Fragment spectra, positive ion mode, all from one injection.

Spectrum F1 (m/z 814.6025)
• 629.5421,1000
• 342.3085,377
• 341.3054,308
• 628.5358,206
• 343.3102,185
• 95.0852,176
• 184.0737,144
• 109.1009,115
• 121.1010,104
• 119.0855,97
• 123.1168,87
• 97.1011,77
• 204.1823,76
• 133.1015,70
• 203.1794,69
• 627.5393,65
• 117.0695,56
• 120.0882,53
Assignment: Fragments with one fitting formula: 133.1015 C10H13+, 123.1168 C9H15+, 121.1010 C9H13+, 119.0855 C9H11+, 117.0695 C9H9+, 109.1009 C8H13+, 97.1011 C7H13+, 95.0852 C7H11+. No formula scored well. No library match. tR 17.9 min.

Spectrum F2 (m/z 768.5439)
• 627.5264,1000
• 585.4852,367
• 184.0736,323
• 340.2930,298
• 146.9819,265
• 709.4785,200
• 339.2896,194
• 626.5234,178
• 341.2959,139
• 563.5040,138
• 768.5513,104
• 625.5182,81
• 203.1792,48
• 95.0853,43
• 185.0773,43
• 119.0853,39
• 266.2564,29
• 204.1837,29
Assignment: Ion formula probably C43H77NO8P+. What was isolated is the M+2 isotope of that ion. tR 19.5 min.

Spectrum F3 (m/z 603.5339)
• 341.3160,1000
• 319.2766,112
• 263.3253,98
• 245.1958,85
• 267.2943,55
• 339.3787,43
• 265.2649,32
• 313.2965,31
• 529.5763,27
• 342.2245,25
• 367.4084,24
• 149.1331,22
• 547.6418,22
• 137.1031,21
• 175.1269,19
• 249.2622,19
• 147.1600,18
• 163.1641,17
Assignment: The ion is C39H71O4+. A better scan would help confirm this. Much of the strong signal is not assigned to this ion. tR 17.9 min.

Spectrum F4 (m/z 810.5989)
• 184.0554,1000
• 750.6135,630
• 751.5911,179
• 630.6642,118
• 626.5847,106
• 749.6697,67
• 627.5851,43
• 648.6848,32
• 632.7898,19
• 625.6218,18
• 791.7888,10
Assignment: Ion formula probably C46H85NO8P+. Much of the strong signal is not assigned to this ion. tR 21.1 min.

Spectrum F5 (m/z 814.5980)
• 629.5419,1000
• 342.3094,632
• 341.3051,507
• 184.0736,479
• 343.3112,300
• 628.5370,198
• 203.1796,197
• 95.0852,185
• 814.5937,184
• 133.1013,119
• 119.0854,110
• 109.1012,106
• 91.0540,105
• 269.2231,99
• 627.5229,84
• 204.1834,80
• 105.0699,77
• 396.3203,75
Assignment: Fragments with one fitting formula: 133.1013 C10H13+, 119.0854 C9H11+, 109.1012 C8H13+, 105.0699 C8H9+, 95.0852 C7H11+, 91.0540 C7H7+. No formula scored well. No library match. tR 17.7 min.

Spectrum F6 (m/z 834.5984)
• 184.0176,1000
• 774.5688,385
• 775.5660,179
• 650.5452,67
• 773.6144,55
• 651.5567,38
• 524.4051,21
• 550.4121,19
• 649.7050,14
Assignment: Ion formula probably C48H85NO8P+. A better scan would help confirm this. tR 20.4 min.

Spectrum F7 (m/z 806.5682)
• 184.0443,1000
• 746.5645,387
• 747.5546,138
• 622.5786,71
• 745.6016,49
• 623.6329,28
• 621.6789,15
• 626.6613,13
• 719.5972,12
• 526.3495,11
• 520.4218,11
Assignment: Ion formula probably C46H81NO8P+. A better scan would help confirm this. tR 18.1 min.

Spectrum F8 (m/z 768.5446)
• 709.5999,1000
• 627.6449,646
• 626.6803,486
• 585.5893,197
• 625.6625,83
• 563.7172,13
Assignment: Ion formula probably C43H77NO8P+. What was isolated is the M+2 isotope of that ion. tR 19.7 min.

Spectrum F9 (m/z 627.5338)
• 341.3053,1000 <C21H41O3+>
• 95.0853,604 <C7H11+>
• 627.5345,531 <precursor>
• 119.0856,359 <C9H11+>
• 109.1012,355 <C8H13+>
• 91.0540,343 <C7H7+>
• 93.0697,317 <C7H9+>
• 105.0698,287 <C8H9+>
• 133.1013,279 <C10H13+>
• 121.1012,238 <C9H13+>
• 203.1798,216 <C15H23+>
• 107.0855,209 <C8H11+>
• 131.0857,181 <C10H11+>
• 123.1169,153 <C9H15+>
• 97.1010,152 <C7H13+>
• 395.3158,131 <C24H43O4+>
• 135.1169,123 <C10H15+>
• 147.1169,114 <C11H15+>
Assignment: Ion formula probably C41H71O4+. tR 17.7 min.

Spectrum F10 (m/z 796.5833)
• 184.0490,1000
• 736.5739,437
• 737.5497,201 <C43H78O7P+ (C2H5NO lost)>
• 612.5560,71 <C37H74NO5+>
• 735.5966,44
• 613.6160,26
• 753.6357,23
• 654.6818,21
• 611.5815,20
• 655.6624,20
• 601.6124,14
• 510.4943,13
Assignment: Ion formula probably C45H83NO8P+. A better scan would help confirm this. tR 20.0 min.

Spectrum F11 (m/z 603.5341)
• 341.3055,1000 <C21H41O3+>
• 603.5350,799 <precursor>
• 95.0854,484 <C7H11+>
• 109.1012,327 <C8H13+>
• 123.1170,198 <C9H15+>
• 97.1010,176 <C7H13+>
• 121.1012,116 <C9H13+>
• 245.2269,115 <C18H29+>
• 133.1013,106 <C10H13+>
• 161.1326,101 <C12H17+>
• 395.3158,97 <C24H43O4+>
• 137.1327,96 <C10H17+>
• 97.0646,88 <C6H9O+>
• 119.0856,85 <C9H11+>
• 267.2684,85 <C18H35O+>
• 111.1168,76 <C8H15+>
• 107.0855,75 <C8H11+>
• 93.0697,73 <C7H9+>
Assignment: C39H71O4+; most likely C39H72O5 as [M+H-H2O]+. No structure assigned. Class: Glycerolipids. tR 18.1 min.

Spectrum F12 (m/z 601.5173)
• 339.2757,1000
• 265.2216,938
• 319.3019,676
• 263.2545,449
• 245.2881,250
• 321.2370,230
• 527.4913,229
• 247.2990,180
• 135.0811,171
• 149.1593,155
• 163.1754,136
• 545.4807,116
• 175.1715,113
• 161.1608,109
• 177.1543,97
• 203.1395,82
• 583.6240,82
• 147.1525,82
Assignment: Ion formula probably C39H69O4+. Much of the strong signal is not assigned to this ion. tR 19.9 min.

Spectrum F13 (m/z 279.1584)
• 149.0234,1000 <C8H5O3+>
• 279.1552,114
• 137.0969,78 <C9H13O+>
• 123.0793,53
• 221.1146,45
• 109.1003,33
• 253.7382,31
• 118.9051,29
• 257.0882,29
• 256.0460,28
• 195.9724,27
• 131.0471,25
• 126.0557,25
Assignment: [M+H]+ of C16H22O4; a weak lead is Dibutyl phthalate, CCCCOC(=O)c1ccccc1C(=O)OCCCC or something close to it. Class: Benzene and substituted derivatives. A better scan would help confirm this. tR 21.4 min.
Chance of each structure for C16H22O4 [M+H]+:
  Dibutyl phthalate, CCCCOC(=O)c1ccccc1C(=O)OCCCC 0.57
  Octyl hydrogen phthalate, CCCCCCCCOC(=O)c1ccccc1C(=O)O 0.05
  MEHP, CCCCC(CC)COC(=O)c1ccccc1C(=O)O 0.03
  Diisobutyl phthalate, CC(C)COC(=O)c1ccccc1C(=O)OCC(C)C 0.03
  other 0.32

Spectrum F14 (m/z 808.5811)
• 625.5173,1000
• 749.5101,592 <C41H75NaO8P+ (C3H9N lost)>
• 146.9820,502 <C2H5NaO4P+>
• 808.5848,348 <precursor>
• 603.5355,293 <C39H71O4+>
• 184.0737,61
• 465.2388,26
• 343.1950,13
Assignment: Ion formula probably C44H84NNaO8P+. Class: Glycerophospholipids. tR 21.2 min.

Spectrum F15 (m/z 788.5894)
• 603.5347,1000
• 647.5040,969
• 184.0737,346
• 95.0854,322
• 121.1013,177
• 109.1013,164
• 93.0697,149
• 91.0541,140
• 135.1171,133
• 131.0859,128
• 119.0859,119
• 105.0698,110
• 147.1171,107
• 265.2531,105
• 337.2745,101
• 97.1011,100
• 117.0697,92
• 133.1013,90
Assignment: Fragments with one fitting formula: 147.1171 C11H15+, 135.1171 C10H15+, 133.1013 C10H13+, 131.0859 C10H11+, 121.1013 C9H13+, 119.0859 C9H11+, 117.0697 C9H9+, 109.1013 C8H13+, 105.0698 C8H9+, 97.1011 C7H13+, 95.0854 C7H11+, 93.0697 C7H9+, 91.0541 C7H7+. No formula scored well. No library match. tR 17.6 min.

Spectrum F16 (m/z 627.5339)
• 341.3052,1000 <C21H41O3+>
• 95.0853,521 <C7H11+>
• 627.5350,429 <precursor>
• 119.0855,332 <C9H11+>
• 109.1011,330 <C8H13+>
• 91.0540,304 <C7H7+>
• 105.0698,262 <C8H9+>
• 93.0696,260 <C7H9+>
• 133.1012,249 <C10H13+>
• 203.1795,202 <C15H23+>
• 121.1012,179 <C9H13+>
• 97.1010,156 <C7H13+>
• 107.0854,155 <C8H11+>
• 123.1169,149 <C9H15+>
• 131.0856,131 <C10H11+>
• 147.1170,116 <C11H15+>
• 117.0698,112 <C9H9+>
• 395.3150,108 <C24H43O4+>
Assignment: Ion formula probably C41H71O4+. tR 17.9 min.

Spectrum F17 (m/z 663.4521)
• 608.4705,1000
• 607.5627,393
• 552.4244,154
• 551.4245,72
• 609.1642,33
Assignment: The ion is C42H64O4P+. A better scan would help confirm this. Much of the strong signal is not assigned to this ion. tR 21.3 min.

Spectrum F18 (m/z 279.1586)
• 149.0235,1000 <C8H5O3+>
• 279.1555,185
• 137.0960,82 <C9H13O+>
• 123.0807,46 <C8H11O+>
• 121.1006,42 <C9H13+>
• 261.1848,41
• 233.1198,36
• 210.8545,32
• 103.0230,31
• 170.8576,30
• 261.2233,30
• 135.8803,30
• 274.0910,28
• 243.2102,28
• 102.9678,26
• 224.7719,26
• 137.8328,25
Assignment: C16H23O4+; most likely C16H22O4 as [M+H]+. No structure assigned. Class: Benzene and substituted derivatives. A better scan would help confirm this. tR 20.2 min.
Chance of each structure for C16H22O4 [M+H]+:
  Dibutyl phthalate, CCCCOC(=O)c1ccccc1C(=O)OCCCC 0.29
  Octyl hydrogen phthalate, CCCCCCCCOC(=O)c1ccccc1C(=O)O 0.05
  Diisobutyl phthalate, CC(C)COC(=O)c1ccccc1C(=O)OCC(C)C 0.05
  other 0.61

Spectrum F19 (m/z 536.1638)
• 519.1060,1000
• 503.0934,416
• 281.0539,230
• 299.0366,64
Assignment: Likely siloxane background ion. A better scan would help confirm this. tR 19.0 min.

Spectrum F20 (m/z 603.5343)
• 341.3052,1000 <C21H41O3+>
• 603.5347,661 <precursor>
• 95.0853,448 <C7H11+>
• 109.1011,318 <C8H13+>
• 123.1168,203 <C9H15+>
• 97.1010,155 <C7H13+>
• 121.1012,112 <C9H13+>
• 245.2266,111 <C18H29+>
• 161.1324,106 <C12H17+>
• 133.1013,104 <C10H13+>
• 137.1326,100 <C10H17+>
• 395.3158,95 <C24H43O4+>
• 107.0854,79 <C8H11+>
• 97.0647,79 <C6H9O+>
• 111.1168,75 <C8H15+>
• 119.0856,74 <C9H11+>
• 267.2680,73 <C18H35O+>
• 135.1169,67 <C10H15+>
Assignment: Ion formula probably C39H71O4+. tR 18.2 min.

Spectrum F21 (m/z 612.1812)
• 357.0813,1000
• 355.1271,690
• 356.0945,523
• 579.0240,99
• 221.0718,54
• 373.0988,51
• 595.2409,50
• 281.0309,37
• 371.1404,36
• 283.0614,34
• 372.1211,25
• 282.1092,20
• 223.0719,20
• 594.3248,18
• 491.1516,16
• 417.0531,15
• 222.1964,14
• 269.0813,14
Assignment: Ranked ion formulas (unconfirmed): C29H30N3O12+ 0.12. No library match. tR 20.7 min.

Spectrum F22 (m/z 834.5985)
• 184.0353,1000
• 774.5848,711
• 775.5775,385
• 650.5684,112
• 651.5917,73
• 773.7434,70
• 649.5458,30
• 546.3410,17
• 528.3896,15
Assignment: The ion is C48H85NO8P+. A better scan would help confirm this. tR 20.1 min.

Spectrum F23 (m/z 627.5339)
• 341.3053,1000 <C21H41O3+>
• 627.5349,567 <precursor>
• 95.0853,396 <C7H11+>
• 119.0855,260 <C9H11+>
• 109.1011,251 <C8H13+>
• 91.0540,236 <C7H7+>
• 133.1012,219 <C10H13+>
• 203.1796,209 <C15H23+>
• 105.0698,201 <C8H9+>
• 93.0697,172 <C7H9+>
• 121.1011,146 <C9H13+>
• 123.1169,139 <C9H15+>
• 131.0856,133 <C10H11+>
• 97.1010,130 <C7H13+>
• 107.0855,129 <C8H11+>
• 395.3152,102 <C24H43O4+>
• 135.1171,93 <C10H15+>
• 147.1168,91 <C11H15+>
Assignment: Ion formula probably C41H71O4+. tR 17.6 min.

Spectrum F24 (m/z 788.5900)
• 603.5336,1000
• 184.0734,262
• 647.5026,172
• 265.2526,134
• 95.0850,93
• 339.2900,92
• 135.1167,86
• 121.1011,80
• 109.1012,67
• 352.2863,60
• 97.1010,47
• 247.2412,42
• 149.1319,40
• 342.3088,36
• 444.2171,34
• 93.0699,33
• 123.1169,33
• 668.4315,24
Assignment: Fragments with one fitting formula: 135.1167 C10H15+, 121.1011 C9H13+, 109.1012 C8H13+, 95.0850 C7H11+. No formula scored well. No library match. tR 17.4 min.

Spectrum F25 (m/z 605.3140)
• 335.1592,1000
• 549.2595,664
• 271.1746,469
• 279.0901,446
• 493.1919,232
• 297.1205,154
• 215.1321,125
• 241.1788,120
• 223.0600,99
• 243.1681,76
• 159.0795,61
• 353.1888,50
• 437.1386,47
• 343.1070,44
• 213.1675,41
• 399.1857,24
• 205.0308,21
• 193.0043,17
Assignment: The ion is C33H51O6P2+. A better scan would help confirm this. tR 20.6 min.

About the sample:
Source: Homo sapiens
MS platform: LTQ Orbitrap Velos
Preparation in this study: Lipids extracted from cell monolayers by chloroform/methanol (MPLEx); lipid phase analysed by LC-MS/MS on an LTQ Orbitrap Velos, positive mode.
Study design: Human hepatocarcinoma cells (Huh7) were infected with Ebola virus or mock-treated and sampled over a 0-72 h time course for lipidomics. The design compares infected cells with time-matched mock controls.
Treatment: mock infection (no virus)
Material: hepatocarcinoma cell line cells
Time: 72 h
Method: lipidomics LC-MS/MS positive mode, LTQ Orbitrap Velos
Extract: chloroform/methanol lipid phase (MPLEx)
Title: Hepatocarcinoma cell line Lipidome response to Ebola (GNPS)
